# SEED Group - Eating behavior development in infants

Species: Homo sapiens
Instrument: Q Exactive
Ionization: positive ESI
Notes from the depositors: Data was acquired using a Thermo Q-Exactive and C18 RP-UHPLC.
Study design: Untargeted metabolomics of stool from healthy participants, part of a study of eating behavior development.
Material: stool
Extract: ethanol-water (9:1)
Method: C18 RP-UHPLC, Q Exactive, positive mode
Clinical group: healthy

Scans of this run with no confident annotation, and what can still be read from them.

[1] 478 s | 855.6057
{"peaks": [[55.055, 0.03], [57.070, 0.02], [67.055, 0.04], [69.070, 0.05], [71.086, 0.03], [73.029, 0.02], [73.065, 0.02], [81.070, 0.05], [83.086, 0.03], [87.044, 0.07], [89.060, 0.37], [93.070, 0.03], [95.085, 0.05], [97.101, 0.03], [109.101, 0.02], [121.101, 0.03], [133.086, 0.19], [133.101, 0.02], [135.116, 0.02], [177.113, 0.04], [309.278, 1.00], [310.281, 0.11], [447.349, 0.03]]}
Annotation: Tentative composition C44H87O15+. Estimated probability 0.61.
Possible structures for C44H86O15 [M+H]+ (probability): 0.19 CCCCCCCCC=CCCCCCCCC(=O)OCCOCCOCCOCCOCCOCCOCCOCCOCCOCCOCCOCCOCCO (in silico); 0.81 none of these
Peak formulas, by exact mass: m/z 69.070 C5H9+; m/z 81.070 C6H9+; m/z 87.044 C4H7O2+; m/z 89.060 C4H9O2+; m/z 95.085 C7H11+; m/z 177.113 C8H17O4+; m/z 309.278 C20H37O2+

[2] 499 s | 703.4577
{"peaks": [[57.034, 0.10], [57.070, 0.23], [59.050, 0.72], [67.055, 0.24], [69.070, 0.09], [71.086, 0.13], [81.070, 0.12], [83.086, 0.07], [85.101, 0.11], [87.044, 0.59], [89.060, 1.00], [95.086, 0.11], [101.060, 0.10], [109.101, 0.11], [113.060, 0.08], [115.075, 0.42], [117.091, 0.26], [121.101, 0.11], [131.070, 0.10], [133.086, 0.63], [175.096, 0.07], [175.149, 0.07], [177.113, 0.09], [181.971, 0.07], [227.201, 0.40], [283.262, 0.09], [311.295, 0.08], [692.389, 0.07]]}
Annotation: Ion C35H68NaO12+, likely [M+Na]+ of C35H68O12; structure open. Another ion of the same compound would help confirm this. Estimated probability 0.85.
Peak formulas, by exact mass: m/z 57.034 C3H5O+; m/z 57.070 C4H9+; m/z 59.050 C3H7O+; m/z 67.055 C5H7+; m/z 69.070 C5H9+; m/z 71.086 C5H11+; m/z 81.070 C6H9+; m/z 83.086 C6H11+; m/z 85.101 C6H13+; m/z 87.044 C4H7O2+; m/z 89.060 C4H9O2+; m/z 95.086 C7H11+; m/z 101.060 C5H9O2+; m/z 109.101 C8H13+; m/z 113.060 C6H9O2+; m/z 115.075 C6H11O2+; m/z 117.091 C6H13O2+; m/z 121.101 C9H13+; m/z 131.070 C6H11O3+; m/z 175.096 C8H15O4+; m/z 175.149 C13H19+; m/z 177.113 C8H17O4+; m/z 227.201 C14H27O2+; m/z 283.262 C18H35O2+; m/z 311.295 C20H39O2+

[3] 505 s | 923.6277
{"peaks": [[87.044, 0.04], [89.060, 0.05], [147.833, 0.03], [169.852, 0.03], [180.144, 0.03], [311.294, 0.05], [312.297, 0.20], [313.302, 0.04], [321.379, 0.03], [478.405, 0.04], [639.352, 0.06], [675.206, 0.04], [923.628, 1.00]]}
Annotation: Tentative composition C46H92NaO16+. A better scan would help confirm this.

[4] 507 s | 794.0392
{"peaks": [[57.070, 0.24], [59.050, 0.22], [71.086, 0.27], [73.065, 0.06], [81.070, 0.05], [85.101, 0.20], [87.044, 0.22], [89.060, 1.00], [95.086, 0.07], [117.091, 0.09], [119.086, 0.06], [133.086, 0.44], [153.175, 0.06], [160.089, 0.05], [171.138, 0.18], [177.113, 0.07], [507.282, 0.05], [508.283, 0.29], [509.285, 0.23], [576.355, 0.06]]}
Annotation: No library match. Formula: undetermined. By mass alone: 171.138 C10H19O2+, 119.086 C9H11+, 95.086 C7H11+, 89.060 C4H9O2+, 87.044 C4H7O2+, 85.101 C6H13+, 81.070 C6H9+, 73.065 C4H9O+, 71.086 C5H11+, 59.050 C3H7O+, 57.070 C4H9+. Often a marker: 89.060 (polyethylene glycol unit); isomers are possible.

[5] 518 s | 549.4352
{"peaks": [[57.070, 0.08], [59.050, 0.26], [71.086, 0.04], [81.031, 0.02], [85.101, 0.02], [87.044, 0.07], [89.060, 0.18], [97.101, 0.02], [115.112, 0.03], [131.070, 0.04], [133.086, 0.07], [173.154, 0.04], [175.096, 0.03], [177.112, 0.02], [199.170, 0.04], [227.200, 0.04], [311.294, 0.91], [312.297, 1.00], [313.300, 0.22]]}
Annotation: Tentative composition C30H61O8+. Estimated probability 0.66.
Possible structures for C30H60O8 [M+H]+ (probability): 0.38 CCCCCCCCCCCCCCCCCC(=O)OCCOCCOCCOCCOCCOCCO; 0.62 none of these
Peak formulas, by exact mass: m/z 57.070 C4H9+; m/z 59.050 C3H7O+; m/z 87.044 C4H7O2+; m/z 199.170 C12H23O2+; m/z 227.200 C14H27O2+; m/z 311.294 C20H39O2+

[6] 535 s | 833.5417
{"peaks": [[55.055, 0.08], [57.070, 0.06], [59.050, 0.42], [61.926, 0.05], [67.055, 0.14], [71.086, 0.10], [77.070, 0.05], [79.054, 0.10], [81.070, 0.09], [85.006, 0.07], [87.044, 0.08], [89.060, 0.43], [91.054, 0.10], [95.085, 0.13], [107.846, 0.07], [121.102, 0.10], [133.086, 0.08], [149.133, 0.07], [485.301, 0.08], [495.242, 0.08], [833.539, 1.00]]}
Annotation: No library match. Formula: undetermined. By mass alone: 121.102 C9H13+, 95.085 C7H11+, 91.054 C7H7+, 89.060 C4H9O2+, 87.044 C4H7O2+, 81.070 C6H9+, 79.054 C6H7+, 71.086 C5H11+, 67.055 C5H7+, 59.050 C3H7O+, 57.070 C4H9+, 55.055 C4H7+. Often a marker: 91.054 (benzyl or tropylium), 89.060 (polyethylene glycol unit); isomers are possible.

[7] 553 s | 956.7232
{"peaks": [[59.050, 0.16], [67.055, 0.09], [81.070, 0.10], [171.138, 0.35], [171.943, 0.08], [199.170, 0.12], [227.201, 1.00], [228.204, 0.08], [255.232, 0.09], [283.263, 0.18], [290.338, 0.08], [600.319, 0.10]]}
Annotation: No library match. Formula: undetermined. By mass alone: 81.070 C6H9+, 67.055 C5H7+, 59.050 C3H7O+.

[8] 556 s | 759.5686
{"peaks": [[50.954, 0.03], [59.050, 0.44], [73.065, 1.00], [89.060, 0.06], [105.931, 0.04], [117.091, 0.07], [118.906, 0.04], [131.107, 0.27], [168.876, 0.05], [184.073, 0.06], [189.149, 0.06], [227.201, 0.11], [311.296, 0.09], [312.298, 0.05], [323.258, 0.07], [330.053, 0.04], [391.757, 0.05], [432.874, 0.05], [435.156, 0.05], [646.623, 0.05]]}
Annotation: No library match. Formula: undetermined. By mass alone: 117.091 C6H13O2+, 89.060 C4H9O2+, 73.065 C4H9O+, 59.050 C3H7O+.

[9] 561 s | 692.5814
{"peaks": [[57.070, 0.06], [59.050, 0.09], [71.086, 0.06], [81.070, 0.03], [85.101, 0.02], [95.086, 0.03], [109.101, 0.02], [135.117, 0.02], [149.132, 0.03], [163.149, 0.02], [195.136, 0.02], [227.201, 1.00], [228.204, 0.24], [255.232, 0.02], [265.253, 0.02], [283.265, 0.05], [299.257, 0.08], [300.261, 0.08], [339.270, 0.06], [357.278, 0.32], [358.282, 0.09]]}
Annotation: Ion C42H78NO6+, likely [M+NH4]+ of C42H74O6; structure open. Estimated probability 0.76.
Possible structures for C42H74O6 [M+NH4]+ (probability): 0.07 CCCCCCCCCCCCCCCCCC(=O)OC1CCC2(C)C(C1)CC(O)C1C2CC(O)C2(C)C(C(C)CCC(=O)O)CCC12; 0.04 CCCCCCC(O)CCCCCCCCCCC(=O)OC1CCC2(C)C(CCC3C2CC(O)C2(C)C(C(C)CCC(=O)O)CCC32)C1 (in silico); 0.04 CCCCCCC(O)CCCCCCCCCCC(=O)OC1CCC2(C)C(C1)CC(O)C1C2CCC2(C)C(C(C)CCC(=O)O)CCC12 (in silico); 0.85 none of these
Peak formulas, by exact mass: m/z 57.070 C4H9+; m/z 59.050 C3H7O+; m/z 71.086 C5H11+; m/z 227.201 C14H27O2+; m/z 283.265 C18H35O2+; m/z 299.257 C18H35O3+; m/z 339.270 C24H35O+; m/z 357.278 C24H37O2+

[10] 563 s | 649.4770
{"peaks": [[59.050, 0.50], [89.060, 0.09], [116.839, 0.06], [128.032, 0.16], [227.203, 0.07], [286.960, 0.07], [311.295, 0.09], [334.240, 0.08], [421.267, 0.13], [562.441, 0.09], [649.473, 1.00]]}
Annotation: Ion C35H66N2NaO7+, likely [M+Na]+ of C35H66N2O7; structure open. A better scan would help confirm this. Estimated probability 0.82.
Possible structures for C35H66N2O7 [M+Na]+ (probability): 0.08 CC(C)CCCCCCCCCCC(=O)OC(CCCCCCCCCCC(C)C)CC(=O)NCC(=O)NC(CO)C(=O)O (in silico); 0.06 NAGlySer 14:0/16:0, CCCCCCCCCCCCCC(=O)OC(CCCCCCCC)CCCCCCC(=O)NCC(=O)NC(CO)C(=O)O; 0.04 CCCCCCCCCCCCCC(=O)OC(CCCCCCCCCCCCC)CC(=O)NCC(=O)NC(CO)C(=O)O (in silico); 0.82 none of these
Peak formulas, by exact mass: m/z 59.050 C3H7O+; m/z 128.032 C3H7NNaO3+; m/z 311.295 C20H39O2+; m/z 421.267 C21H38N2NaO5+; m/z 562.441 C32H61NNaO5+; m/z 649.473 C35H66N2NaO7+ (precursor)

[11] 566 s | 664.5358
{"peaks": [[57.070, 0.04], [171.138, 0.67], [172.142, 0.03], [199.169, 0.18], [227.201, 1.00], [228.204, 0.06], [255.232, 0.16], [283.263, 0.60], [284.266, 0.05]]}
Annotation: [M+NH4]+ of C36H70O9; a weak lead is CCCCCCCCCCCCCCCC(=O)OCCOCCOCCOCCOCCOCCOC(=O)CCCCCCC or something close to it. Class: Fatty Acyls. Estimated probability 0.52.
Possible structures for C36H70O9 [M+NH4]+ (probability): 0.29 CCCCCCCCCCCCCCCC(=O)OCCOCCOCCOCCOCCOCCOC(=O)CCCCCCC; 0.28 CCCCCCCCCCCC(=O)OCCOCCOCCOCCOCCOCCOC(=O)CCCCCCCCCCC; 0.04 CCCCCCCCCCCCCC(=O)OCCOCCOCCOCCOCCOCCOC(=O)CCCCCCCCC (in silico); 0.39 none of these
Peak formulas, by exact mass: m/z 57.070 C4H9+; m/z 171.138 C10H19O2+; m/z 199.169 C12H23O2+; m/z 227.201 C14H27O2+; m/z 255.232 C16H31O2+; m/z 283.263 C18H35O2+
